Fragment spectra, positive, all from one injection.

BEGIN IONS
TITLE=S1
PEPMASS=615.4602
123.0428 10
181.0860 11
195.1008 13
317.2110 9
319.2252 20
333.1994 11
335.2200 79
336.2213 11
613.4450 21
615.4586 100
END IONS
Best ion formula, uncertain: C36H64NaO6+. Confidence 0.70. tR 9.3 min.
Peak formulas, by exact mass: 123.0428: C5H8NaO2+; 181.0860: C10H13O3+; 317.2110: C20H29O3+; 319.2252: C18H32NaO3+; 335.2200: C18H32NaO4+; 615.4586: precursor

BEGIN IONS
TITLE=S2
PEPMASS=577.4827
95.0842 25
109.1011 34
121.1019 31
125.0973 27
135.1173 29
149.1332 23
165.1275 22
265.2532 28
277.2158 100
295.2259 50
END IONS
Ion formula C36H65O5+; adduct and structure open. Confidence 0.98. tR 9.2 min.
Peak formulas, by exact mass: 109.1011: C8H13+; 121.1019: C9H13+; 125.0973: C8H13O+; 135.1173: C10H15+; 149.1332: C11H17+; 165.1275: C11H17O+; 265.2532: C18H33O+

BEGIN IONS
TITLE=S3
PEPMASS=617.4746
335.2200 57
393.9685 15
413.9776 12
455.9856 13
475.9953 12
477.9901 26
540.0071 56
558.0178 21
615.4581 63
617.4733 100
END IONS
Best ion formula, uncertain: C36H66NaO6+. tR 9.2 min.

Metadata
Source given for the study: Rhinoceros
Acquired on: maXis
Preparation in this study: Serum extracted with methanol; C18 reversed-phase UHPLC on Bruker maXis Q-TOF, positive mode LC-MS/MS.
Study design: Serum metabolomes of three rhinoceros species (black, greater one-horned, southern white) were profiled by untargeted LC-MS/MS. Serum was analysed undigested and after in vitro digestion, with blanks, pools and standards as controls.
Dataset: SD Zoo - Rhino serum - 2020
Accession: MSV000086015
